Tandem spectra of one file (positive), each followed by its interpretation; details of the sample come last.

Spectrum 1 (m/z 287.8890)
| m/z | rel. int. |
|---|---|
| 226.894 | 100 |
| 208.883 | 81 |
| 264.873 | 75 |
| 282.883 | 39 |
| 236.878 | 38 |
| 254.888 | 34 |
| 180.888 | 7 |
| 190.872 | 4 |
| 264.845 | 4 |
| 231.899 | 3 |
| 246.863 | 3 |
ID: Likely inorganic or metal-containing ion. tR 0.1 min.

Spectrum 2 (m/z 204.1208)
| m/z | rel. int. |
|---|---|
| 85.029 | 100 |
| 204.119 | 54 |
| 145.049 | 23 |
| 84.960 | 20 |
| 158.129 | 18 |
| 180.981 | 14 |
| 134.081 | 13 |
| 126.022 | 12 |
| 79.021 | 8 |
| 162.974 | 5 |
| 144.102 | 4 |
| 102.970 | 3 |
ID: Small ions: 134.081 C5H12NO3+. tR 0.4 min.

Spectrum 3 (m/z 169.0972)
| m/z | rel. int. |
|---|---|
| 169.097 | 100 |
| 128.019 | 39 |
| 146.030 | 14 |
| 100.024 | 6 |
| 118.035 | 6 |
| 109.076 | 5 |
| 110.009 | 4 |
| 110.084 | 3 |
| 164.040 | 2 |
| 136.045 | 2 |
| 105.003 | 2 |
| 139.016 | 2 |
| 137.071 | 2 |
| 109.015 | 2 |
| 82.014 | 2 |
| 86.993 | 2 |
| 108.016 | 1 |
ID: Tentative composition C8H13N2O2+. tR 0.4 min.

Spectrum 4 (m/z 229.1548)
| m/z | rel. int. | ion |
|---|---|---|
| 229.155 | 100 | C11H21N2O3+ (precursor) |
| 142.086 | 13 | C7H12NO2+ (loss of C4H9NO) |
| 165.007 | 11 |  |
| 137.012 | 2 |  |
| 170.081 | 2 | C8H12NO3+ (loss of C3H9N) |
| 183.017 | 2 |  |
| 123.117 | 1 | C9H15+ (loss of C2H6N2O3) |
| 112.076 | 1 | C6H10NO+ (loss of C5H11NO2) |
| 146.996 | 1 |  |
| 184.155 | 1 |  |
| 155.022 | 1 |  |
| 185.164 | 1 | C10H21N2O+ (loss of CO2) |
| 124.076 | 1 | C7H10NO+ (loss of C4H11NO2) |
| 114.055 | 1 | C5H8NO2+ (loss of C6H13NO) |
| 118.086 | 1 | C5H12NO2+ (loss of C6H9NO) |
| 167.004 | 1 |  |
| 188.022 | 1 |  |
| 81.070 | 1 |  |
ID: C11H21N2O3+; most likely C11H20N2O3 as [M+H]+. No structure assigned. A better scan would help confirm this. tR 0.4 min.

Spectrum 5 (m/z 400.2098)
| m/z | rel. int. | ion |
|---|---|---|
| 259.190 | 100 | C14H27O4+ (loss of C2H8NO4P) |
| 149.133 | 15 | C11H17+ |
| 83.086 | 10 | C6H11+ |
| 167.143 | 8 | C11H19O+ |
| 107.086 | 4 | C8H11+ |
| 93.070 | 4 |  |
| 81.070 | 4 |  |
| 97.065 | 4 |  |
ID: Tentative composition C16H35NO8P+. Class: Glycerophospholipids. A better scan would help confirm this. tR 2.9 min.

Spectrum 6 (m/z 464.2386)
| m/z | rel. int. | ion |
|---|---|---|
| 146.982 | 100 | C2H5NaO4P+ |
| 405.165 | 75 | C16H31NaO8P+ (loss of C3H9N) |
| 281.173 | 67 | C14H26NaO4+ (loss of C5H14NO4P) |
| 464.237 | 40 | C19H40NNaO8P+ (precursor) |
| 86.096 | 30 | C5H12N+ |
| 259.191 | 22 | C14H27O4+ |
| 121.005 | 19 |  |
| 184.073 | 13 |  |
| 149.133 | 9 | C11H17+ |
| 83.085 | 7 | C6H11+ |
| 403.088 | 6 |  |
| 167.980 | 6 |  |
| 89.060 | 6 | C4H9O2+ |
| 167.143 | 5 | C11H19O+ |
| 97.064 | 5 | C6H9O+ |
| 111.080 | 5 | C7H11O+ |
| 185.991 | 4 |  |
| 107.085 | 4 |  |
| 340.680 | 4 |  |
| 133.087 | 3 |  |
| 351.100 | 3 |  |
| 179.975 | 3 |  |
ID: A weak lead: LPC 11:0;O, C19H40NO8P, [M+Na]+. tR 2.9 min.

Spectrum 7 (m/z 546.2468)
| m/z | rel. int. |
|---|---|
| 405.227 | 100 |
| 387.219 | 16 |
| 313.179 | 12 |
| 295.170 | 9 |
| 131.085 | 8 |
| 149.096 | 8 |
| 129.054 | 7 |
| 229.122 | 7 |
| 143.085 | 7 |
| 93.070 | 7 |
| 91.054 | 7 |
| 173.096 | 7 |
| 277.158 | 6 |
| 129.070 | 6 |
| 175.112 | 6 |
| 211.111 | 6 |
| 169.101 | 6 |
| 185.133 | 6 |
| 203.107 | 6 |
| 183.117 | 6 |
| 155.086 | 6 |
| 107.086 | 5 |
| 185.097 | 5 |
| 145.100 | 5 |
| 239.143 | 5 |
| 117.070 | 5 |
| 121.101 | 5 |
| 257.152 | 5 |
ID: Neutral losses: C2H8NO4P to 405.227. Small ions: 169.101 C13H13+, 155.086 C12H11+, 149.096 C10H13O+, 143.085 C11H11+, 131.085 C10H11+, 129.070 C10H9+, 107.086 C8H11+, 93.070 C7H9+, 91.054 C7H7+. Formula candidates: C32H36NO7+ (score 0.09, explains 100%). tR 3.0 min.

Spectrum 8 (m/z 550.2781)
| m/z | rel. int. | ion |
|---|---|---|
| 391.248 | 100 | C23H35O5+ (loss of C2H10NO5P) |
| 299.200 | 29 |  |
| 373.236 | 27 |  |
| 81.070 | 18 | C6H9+ |
| 131.086 | 18 | C10H11+ |
| 117.070 | 15 | C9H9+ |
| 129.070 | 14 | C10H9+ |
| 119.086 | 13 | C9H11+ |
| 161.132 | 13 | C12H17+ |
| 157.101 | 12 | C12H13+ |
| 245.191 | 11 | C17H25O+ |
| 95.085 | 11 | C7H11+ |
| 93.070 | 11 | C7H9+ |
| 171.117 | 11 | C13H15+ |
| 129.055 | 10 | C6H9O3+ |
| 514.256 | 10 | C25H41NO8P+ (loss of 2 H2O) |
| 409.259 | 10 | C23H37O6+ (loss of C2H8NO4P) |
| 107.086 | 10 | C8H11+ |
| 215.142 | 10 | C15H19O+ |
| 143.085 | 9 | C11H11+ |
| 79.055 | 9 | C6H7+ |
| 147.080 | 9 | C10H11O+ |
| 145.101 | 9 | C11H13+ |
| 281.189 | 9 | C20H25O+ |
| 91.054 | 9 | C7H7+ |
| 121.101 | 9 | C9H13+ |
| 161.096 | 8 | C11H13O+ |
| 105.070 | 8 | C8H9+ |
ID: Tentative composition C25H45NO10P+. tR 3.1 min.

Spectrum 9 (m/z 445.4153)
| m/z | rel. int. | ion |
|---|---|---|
| 140.143 | 100 | C9H18N+ |
| 445.414 | 17 | C29H53N2O+ (precursor) |
| 306.279 | 5 | C20H36NO+ (loss of C9H17N) |
| 184.073 | 4 |  |
ID: C29H53N2O+; most likely C29H52N2O as [M+H]+. No structure assigned. tR 3.1 min.
Chance of each structure for C29H52N2O [M+H]+: CC(C)=CCNCCCCN(CC=C(C)C)CC1C(C)=CCC2C(C)(C)C(O)CCC12C 0.36 | other 0.64

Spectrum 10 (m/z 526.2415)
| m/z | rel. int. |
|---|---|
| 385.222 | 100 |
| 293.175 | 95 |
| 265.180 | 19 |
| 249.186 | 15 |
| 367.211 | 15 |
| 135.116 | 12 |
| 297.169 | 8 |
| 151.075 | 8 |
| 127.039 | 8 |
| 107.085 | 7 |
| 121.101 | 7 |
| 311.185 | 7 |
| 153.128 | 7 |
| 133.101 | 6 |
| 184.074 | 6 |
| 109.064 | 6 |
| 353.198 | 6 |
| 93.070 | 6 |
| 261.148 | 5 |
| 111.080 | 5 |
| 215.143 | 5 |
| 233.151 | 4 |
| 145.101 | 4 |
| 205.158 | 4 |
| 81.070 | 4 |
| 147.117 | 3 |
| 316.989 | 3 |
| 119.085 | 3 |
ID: Neutral losses: C2H8NO4P to 385.222. Small ions: 153.128 C10H17O+, 135.116 C10H15+, 133.101 C10H13+, 127.039 C6H7O3+, 121.101 C9H13+, 107.085 C8H11+, 93.070 C7H9+. Formula candidates: C22H41NO11P+ (score 0.29, explains 100%); C29H36NO8+ (score 0.09, explains 100%). tR 3.2 min.

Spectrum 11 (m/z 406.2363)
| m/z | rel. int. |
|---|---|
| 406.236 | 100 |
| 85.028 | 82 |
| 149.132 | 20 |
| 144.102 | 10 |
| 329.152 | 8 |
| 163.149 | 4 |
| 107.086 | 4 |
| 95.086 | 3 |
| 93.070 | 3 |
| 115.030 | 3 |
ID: Small ions: 149.132 C11H17+, 144.102 C7H14NO2+, 85.028 C4H5O2+. Formula candidates: C26H32NO3+ (score 0.43, explains 90%); C19H37NO6P+ (score 0.18, explains 96%). tR 3.3 min.

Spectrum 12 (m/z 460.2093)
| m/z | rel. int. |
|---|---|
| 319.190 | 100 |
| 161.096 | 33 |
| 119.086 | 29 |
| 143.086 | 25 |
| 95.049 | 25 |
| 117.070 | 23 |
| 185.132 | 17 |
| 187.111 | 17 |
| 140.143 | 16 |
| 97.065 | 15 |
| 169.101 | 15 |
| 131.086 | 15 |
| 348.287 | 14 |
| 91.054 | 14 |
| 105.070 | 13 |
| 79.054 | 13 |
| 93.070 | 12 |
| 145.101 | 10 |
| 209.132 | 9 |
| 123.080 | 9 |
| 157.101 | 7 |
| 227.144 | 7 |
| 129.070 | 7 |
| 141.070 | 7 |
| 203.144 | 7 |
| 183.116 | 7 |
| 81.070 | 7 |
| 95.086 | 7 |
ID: Neutral losses: C2H8NO4P to 319.190. Small ions: 169.101 C13H13+, 157.101 C12H13+, 145.101 C11H13+, 143.086 C11H11+, 141.070 C11H9+, 140.143 C9H18N+, 131.086 C10H11+, 129.070 C10H9+, 119.086 C9H11+, 117.070 C9H9+, 105.070 C8H9+, 95.086 C7H11+, 95.049 C6H7O+, 93.070 C7H9+, 91.054 C7H7+, 81.070 C6H9+, 79.054 C6H7+. Formula candidates: C21H35NO8P+ (score 0.45, explains 96%); C28H30NO5+ (score 0.09, explains 96%). tR 3.3 min.

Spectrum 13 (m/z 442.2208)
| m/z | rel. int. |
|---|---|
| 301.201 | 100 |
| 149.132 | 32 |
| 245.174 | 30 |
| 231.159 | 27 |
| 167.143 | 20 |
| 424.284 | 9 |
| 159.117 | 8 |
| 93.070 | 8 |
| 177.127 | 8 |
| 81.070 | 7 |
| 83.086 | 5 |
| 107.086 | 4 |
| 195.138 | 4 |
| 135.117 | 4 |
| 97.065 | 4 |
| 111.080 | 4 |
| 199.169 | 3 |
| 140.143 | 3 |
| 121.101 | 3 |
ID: Neutral losses: C2H8NO4P to 301.201. Small ions: 167.143 C11H19O+, 159.117 C12H15+, 149.132 C11H17+, 93.070 C7H9+, 81.070 C6H9+. Formula candidates: C25H32NO6+ (score 0.19, explains 95%). tR 3.4 min.

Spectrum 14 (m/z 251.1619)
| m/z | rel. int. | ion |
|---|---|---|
| 251.161 | 100 | C13H24NaO3+ (precursor) |
| 233.151 | 4 | C13H22NaO2+ (loss of H2O) |
| 218.938 | 2 |  |
| 141.943 | 1 |  |
ID: Tentative composition C13H24NaO3+. tR 3.4 min.

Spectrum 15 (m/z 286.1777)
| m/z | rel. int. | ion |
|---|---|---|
| 242.188 | 100 | C15H25NNa+ (loss of CO2) |
| 286.178 | 69 | C16H25NNaO2+ (precursor) |
| 140.143 | 12 | C9H18N+ (loss of C7H7NaO2) |
| 97.883 | 5 |  |
| 277.324 | 4 |  |
| 100.132 | 4 |  |
| 97.890 | 3 |  |
ID: Tentative composition C16H25NNaO2+. tR 3.6 min.

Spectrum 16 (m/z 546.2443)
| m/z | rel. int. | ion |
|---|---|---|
| 405.224 | 100 | C21H34NaO6+ (loss of C2H8NO4P) |
| 546.244 | 25 | C23H42NNaO10P+ (precursor) |
| 503.201 | 19 | C21H37NaO10P+ (loss of C2H5N) |
| 423.235 | 13 | C21H36NaO7+ (loss of C2H6NO3P) |
| 349.198 | 11 | C18H30NaO5+ (loss of C5H12NO5P) |
| 120.966 | 9 |  |
| 137.059 | 7 | C8H9O2+ |
| 164.008 | 7 | C2H8NNaO4P+ |
| 129.054 | 6 | C6H9O3+ |
| 277.179 | 4 |  |
| 249.185 | 3 |  |
ID: C23H42NNaO10P+; most likely C23H42NO10P as [M+Na]+. No structure assigned. tR 3.6 min.
Chance of each structure for C23H42NO10P [M+Na]+: CCCCCC(O)C=CC1C(O)CC(O)C1CC=CCC(=O)OC(CO)COP(=O)(O)OCCN (in silico) 0.20 | other 0.80

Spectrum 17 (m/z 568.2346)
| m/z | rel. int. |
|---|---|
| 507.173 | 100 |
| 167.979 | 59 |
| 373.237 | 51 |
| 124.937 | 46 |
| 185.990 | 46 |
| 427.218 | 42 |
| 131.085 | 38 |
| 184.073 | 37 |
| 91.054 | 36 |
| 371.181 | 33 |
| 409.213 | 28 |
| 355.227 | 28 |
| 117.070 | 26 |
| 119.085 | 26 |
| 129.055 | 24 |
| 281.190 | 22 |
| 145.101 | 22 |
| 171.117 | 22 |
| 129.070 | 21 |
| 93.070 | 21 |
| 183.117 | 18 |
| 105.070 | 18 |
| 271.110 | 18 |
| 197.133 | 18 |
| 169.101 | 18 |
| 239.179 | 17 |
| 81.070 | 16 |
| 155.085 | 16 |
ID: Small ions: 171.117 C13H15+, 169.101 C13H13+, 155.085 C12H11+, 145.101 C11H13+, 131.085 C10H11+, 129.070 C10H9+, 129.055 C6H9O3+, 119.085 C9H11+, 117.070 C9H9+, 105.070 C8H9+, 93.070 C7H9+, 91.054 C7H7+, 81.070 C6H9+. Commonly read as 91.054 (benzyl or tropylium), though other structures fit. tR 3.6 min.

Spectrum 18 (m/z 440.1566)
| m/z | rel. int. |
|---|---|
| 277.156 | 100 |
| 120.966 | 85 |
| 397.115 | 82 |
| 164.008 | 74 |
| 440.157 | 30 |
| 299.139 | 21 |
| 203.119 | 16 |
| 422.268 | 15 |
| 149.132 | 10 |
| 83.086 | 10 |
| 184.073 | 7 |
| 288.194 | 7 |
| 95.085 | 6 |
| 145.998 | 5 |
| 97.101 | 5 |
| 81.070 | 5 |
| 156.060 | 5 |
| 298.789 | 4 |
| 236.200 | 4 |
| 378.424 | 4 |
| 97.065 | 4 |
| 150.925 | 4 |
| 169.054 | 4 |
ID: Neutral losses: C2H8NO4P to 299.139. Small ions: 149.132 C11H17+, 97.101 C7H13+, 95.085 C7H11+, 83.086 C6H11+. tR 3.6 min.

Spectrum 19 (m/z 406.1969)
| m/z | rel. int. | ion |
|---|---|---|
| 243.196 | 100 | C14H27O3+ (loss of C2H7NNaO4P) |
| 363.154 | 52 | C14H29NaO7P+ (loss of C2H5N) |
| 120.966 | 44 |  |
| 164.008 | 41 | C2H8NNaO4P+ |
| 95.085 | 15 | C7H11+ |
| 406.194 | 14 | C16H34NNaO7P+ (precursor) |
| 169.159 | 6 | C11H21O+ |
| 187.169 | 5 | C11H23O2+ |
| 85.101 | 4 |  |
| 195.004 | 4 |  |
| 235.222 | 3 |  |
| 396.010 | 3 |  |
ID: Likely the lipid LPE 11:0 (C16H34NO7P, [M+Na]+). tR 3.7 min.

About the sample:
Source: Tunicata
Acquired on: 6545 Q-TOF LC/MS
Preparation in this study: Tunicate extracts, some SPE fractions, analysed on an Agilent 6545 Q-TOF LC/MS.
Material: tunicate
Method: Agilent 6545 Q-TOF LC/MS
Project: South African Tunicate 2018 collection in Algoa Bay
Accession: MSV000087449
